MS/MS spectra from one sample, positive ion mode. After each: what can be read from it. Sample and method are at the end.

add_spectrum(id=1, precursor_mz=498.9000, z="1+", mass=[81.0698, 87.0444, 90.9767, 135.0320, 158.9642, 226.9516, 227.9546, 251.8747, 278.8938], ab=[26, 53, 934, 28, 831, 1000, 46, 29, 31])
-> Likely salt cluster ion: C7H3O10F6Na6+. RT 9.6 min.

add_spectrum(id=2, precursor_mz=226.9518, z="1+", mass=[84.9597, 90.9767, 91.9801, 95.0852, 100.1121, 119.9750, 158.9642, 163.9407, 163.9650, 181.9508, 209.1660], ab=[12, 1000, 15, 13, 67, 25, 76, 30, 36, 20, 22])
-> Reads as inorganic or metal-containing ion. RT 9.5 min.

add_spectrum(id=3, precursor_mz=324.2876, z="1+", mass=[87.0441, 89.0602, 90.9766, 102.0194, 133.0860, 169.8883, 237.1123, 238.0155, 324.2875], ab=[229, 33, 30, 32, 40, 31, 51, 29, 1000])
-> Best ion formula, uncertain: C18H39NNaO2+. This ion alone may not settle the call. RT 9.6 min.
Fragment ions: 87.0441 C4H7O2+ | 324.2875 C18H39NNaO2+ precursor

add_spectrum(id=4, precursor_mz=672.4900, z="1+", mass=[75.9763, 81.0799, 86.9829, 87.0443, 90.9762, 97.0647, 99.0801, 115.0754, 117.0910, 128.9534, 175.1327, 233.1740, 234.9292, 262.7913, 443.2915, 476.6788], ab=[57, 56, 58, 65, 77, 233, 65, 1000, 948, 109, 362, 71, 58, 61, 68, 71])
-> Ion C33H70NO12+, likely [M+NH4]+ of C33H66O12; structure open. RT 9.7 min.
Structure candidates for C33H66O12 [M+NH4]+, most likely first: CC(O)COC(C)COC(C)COC(C)COC(C)COC(C)COC(C)COC(C)COC(C)COC(C)COCC1CO1 (in silico) (13%) | not listed (87%)
Fragment ions: 87.0443 C4H7O2+ | 97.0647 C6H9O+ | 99.0801 C6H11O+ | 115.0754 C6H11O2+ | 117.0910 C6H13O2+ | 175.1327 C9H19O3+ | 233.1740 C12H25O4+

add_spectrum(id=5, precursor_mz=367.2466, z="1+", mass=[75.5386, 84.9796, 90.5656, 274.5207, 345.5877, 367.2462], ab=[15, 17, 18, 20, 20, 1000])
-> Best ion formula, uncertain: C19H36NaO5+. This ion alone may not settle the call. RT 9.6 min.

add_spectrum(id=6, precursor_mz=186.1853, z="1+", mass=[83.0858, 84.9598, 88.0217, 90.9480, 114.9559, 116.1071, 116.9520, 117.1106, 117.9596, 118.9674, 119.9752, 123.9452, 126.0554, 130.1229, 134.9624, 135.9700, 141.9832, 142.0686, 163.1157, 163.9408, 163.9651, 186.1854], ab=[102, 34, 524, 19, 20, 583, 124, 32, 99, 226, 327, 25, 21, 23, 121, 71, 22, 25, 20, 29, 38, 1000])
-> Ion C11H24NO+, likely [M+H]+ of C11H23NO; structure open. RT 9.7 min.

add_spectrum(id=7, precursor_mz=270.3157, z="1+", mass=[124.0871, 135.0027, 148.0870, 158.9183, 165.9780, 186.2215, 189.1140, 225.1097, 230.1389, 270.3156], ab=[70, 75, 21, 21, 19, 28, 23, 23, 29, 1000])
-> Best ion formula, uncertain: C18H40N+. RT 9.7 min.

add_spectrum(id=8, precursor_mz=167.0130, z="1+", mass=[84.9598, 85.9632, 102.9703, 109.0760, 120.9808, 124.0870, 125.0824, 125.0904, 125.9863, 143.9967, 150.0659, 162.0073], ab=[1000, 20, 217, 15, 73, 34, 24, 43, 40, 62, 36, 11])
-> Reads as inorganic or metal-containing ion. RT 9.7 min.

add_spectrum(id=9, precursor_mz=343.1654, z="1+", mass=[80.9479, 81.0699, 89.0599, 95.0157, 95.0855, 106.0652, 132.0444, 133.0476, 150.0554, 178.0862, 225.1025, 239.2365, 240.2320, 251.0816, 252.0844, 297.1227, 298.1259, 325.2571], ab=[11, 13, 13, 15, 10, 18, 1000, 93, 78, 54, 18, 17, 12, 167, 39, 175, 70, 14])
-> Tentatively CCOC(=O)Nc1ccccc1Cc1ccccc1NC(=O)OCC or a related isomer (C19H22N2O4, [M+H]+). Class: Benzene and substituted derivatives. RT 9.6 min.
Structure candidates for C19H22N2O4 [M+H]+, most likely first: CCOC(=O)Nc1ccccc1Cc1ccccc1NC(=O)OCC (32%) | CCOC(=O)Nc1ccc(Cc2ccc(NC(=O)OCC)cc2)cc1 (26%) | CCOC(=O)Nc1ccc(Cc2ccccc2NC(=O)OCC)cc1 (6%) | not listed (36%)
Fragment ions: 132.0444 C8H6NO+ | 150.0554 C8H8NO2+ (C11H15NO2 lost) | 178.0862 C10H12NO2+ (C9H11NO2 lost) | 297.1227 C17H17N2O3+ (C2H6O lost)

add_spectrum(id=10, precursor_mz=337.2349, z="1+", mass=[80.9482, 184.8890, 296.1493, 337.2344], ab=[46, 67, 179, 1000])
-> Best ion formula, uncertain: C18H34NaO4+. A better scan would help confirm this. RT 9.7 min.

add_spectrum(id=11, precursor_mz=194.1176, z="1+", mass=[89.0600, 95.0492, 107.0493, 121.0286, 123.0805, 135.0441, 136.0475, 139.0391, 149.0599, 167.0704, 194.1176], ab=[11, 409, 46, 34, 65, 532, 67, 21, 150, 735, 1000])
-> Composition C11H16NO2+; not identified further. RT 9.7 min.
Fragment ions: 95.0492 C6H7O+ (C5H9NO lost) | 107.0493 C7H7O+ (C4H9NO lost) | 121.0286 C7H5O2+ (C4H11N lost) | 123.0805 C8H11O+ (C3H5NO lost) | 135.0441 C8H7O2+ (C3H9N lost) | 149.0599 C9H9O2+ (C2H7N lost) | 194.1176 C11H16NO2+ precursor

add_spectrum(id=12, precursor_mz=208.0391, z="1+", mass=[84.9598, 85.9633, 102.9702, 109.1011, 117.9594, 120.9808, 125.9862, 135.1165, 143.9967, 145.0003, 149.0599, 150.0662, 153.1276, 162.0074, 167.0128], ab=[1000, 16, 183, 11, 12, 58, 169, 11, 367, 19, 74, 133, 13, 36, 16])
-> Likely calcium adduct ion: CaC7H10N3O2+. RT 9.5 min.

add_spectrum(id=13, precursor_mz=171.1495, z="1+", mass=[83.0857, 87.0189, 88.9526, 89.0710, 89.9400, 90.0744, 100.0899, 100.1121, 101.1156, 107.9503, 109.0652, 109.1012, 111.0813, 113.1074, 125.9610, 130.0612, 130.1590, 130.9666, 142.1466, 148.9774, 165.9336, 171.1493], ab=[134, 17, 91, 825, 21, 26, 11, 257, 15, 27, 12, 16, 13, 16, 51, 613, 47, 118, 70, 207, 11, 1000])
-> Ion C9H19N2O+, likely [M+H]+ of C9H18N2O; structure open. RT 9.7 min.
Structure candidates for C9H18N2O [M+H]+, most likely first: 2-amino-N-cyclohexylpropanamide, CC(N)C(=O)NC1CCCCC1 (25%) | 1-Cyclohexyl-3-ethylurea, CCNC(=O)NC1CCCCC1 (12%) | not listed (63%)
Fragment ions: 83.0857 C6H11+ (C3H8N2O lost) | 89.0710 C3H9N2O+ (C6H10 lost) | 100.1121 C6H14N+ (C3H5NO lost) | 171.1493 C9H19N2O+ precursor

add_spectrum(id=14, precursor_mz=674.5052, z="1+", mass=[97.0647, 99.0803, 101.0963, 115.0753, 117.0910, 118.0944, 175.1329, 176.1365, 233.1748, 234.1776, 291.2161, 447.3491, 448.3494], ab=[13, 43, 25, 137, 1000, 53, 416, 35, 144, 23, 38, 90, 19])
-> [M+NH4]+ of C33H68O12, probably PPG (11), CC(O)COC(C)COC(C)COC(C)COC(C)COC(C)COC(C)COC(C)COC(C)COC(C)COC(C)CO. Class: Organooxygen compounds. RT 9.5 min.
Structure candidates for C33H68O12 [M+NH4]+, most likely first: PPG (11), CC(O)COC(C)COC(C)COC(C)COC(C)COC(C)COC(C)COC(C)COC(C)COC(C)COC(C)CO (71%) | not listed (29%)
Fragment ions: 99.0803 C6H11O+ | 115.0753 C6H11O2+ | 117.0910 C6H13O2+ | 175.1329 C9H19O3+ | 233.1748 C12H25O4+

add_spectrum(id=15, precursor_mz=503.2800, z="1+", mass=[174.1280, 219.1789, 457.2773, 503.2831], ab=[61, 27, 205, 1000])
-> Best ion formula, uncertain: C23H44NaO10+. This ion alone may not settle the call. RT 9.7 min.
Fragment ions: 457.2773 C22H42NaO8+ (CH2O2 lost) | 503.2831 C23H44NaO10+ precursor

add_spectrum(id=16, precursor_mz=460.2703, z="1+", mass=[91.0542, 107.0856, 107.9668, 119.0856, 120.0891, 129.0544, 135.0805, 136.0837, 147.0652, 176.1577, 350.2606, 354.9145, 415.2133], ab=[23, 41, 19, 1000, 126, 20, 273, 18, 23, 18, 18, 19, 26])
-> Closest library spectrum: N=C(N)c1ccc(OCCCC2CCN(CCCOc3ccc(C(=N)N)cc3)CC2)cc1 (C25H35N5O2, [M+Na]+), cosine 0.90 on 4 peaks; too weak to name it. RT 9.7 min.

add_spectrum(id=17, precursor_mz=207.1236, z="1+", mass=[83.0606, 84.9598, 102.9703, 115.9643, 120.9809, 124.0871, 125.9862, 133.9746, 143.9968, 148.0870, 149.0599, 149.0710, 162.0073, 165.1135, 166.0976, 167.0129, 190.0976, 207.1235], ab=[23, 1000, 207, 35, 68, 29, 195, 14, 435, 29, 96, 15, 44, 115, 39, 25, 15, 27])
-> Composition C10H15N4O+; not identified further. This ion alone may not settle the call. Some main peaks are unassigned, so the spectrum may be mixed. RT 9.7 min.

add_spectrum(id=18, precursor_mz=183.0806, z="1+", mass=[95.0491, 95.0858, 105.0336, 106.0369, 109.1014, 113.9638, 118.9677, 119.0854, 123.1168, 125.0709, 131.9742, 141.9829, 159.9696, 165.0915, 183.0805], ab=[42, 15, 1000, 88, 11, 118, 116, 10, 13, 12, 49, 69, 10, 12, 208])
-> Ion C13H11O+, likely [M+H]+ of C13H10O; structure open. Class: Benzene and substituted derivatives. A better scan would help confirm this. RT 9.7 min.
Structure candidates for C13H10O [M+H]+, most likely first: Benzophenone, O=C(c1ccccc1)c1ccccc1 (35%) | not listed (65%)
Fragment ions: 95.0491 C6H7O+ (C7H4 lost) | 105.0336 C7H5O+ (C6H6 lost) | 183.0805 C13H11O+ precursor

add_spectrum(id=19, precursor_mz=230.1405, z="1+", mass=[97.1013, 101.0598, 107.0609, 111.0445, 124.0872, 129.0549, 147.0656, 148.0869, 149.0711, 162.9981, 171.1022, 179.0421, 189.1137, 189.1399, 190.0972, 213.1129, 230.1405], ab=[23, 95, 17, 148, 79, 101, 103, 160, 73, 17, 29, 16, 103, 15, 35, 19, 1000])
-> Best ion formula, uncertain: C12H16N5+. RT 9.7 min.
Fragment ions: 97.1013 C7H13+ (C5H3N5 lost) | 107.0609 C6H7N2+ (C6H9N3 lost) | 124.0872 C6H10N3+ (C6H6N2 lost) | 147.0656 C7H7N4+ (C5H9N lost) | 148.0869 C8H10N3+ (C4H6N2 lost) | 189.1137 C10H13N4+ (C2H3N lost) | 213.1129 C12H13N4+ (NH3 lost) | 230.1405 C12H16N5+ precursor

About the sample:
Mass spectrometer: Q Exactive
Method: positive mode
Run type: blank
Dataset: Marine DOM Hawaii K-Bay Survey
Repository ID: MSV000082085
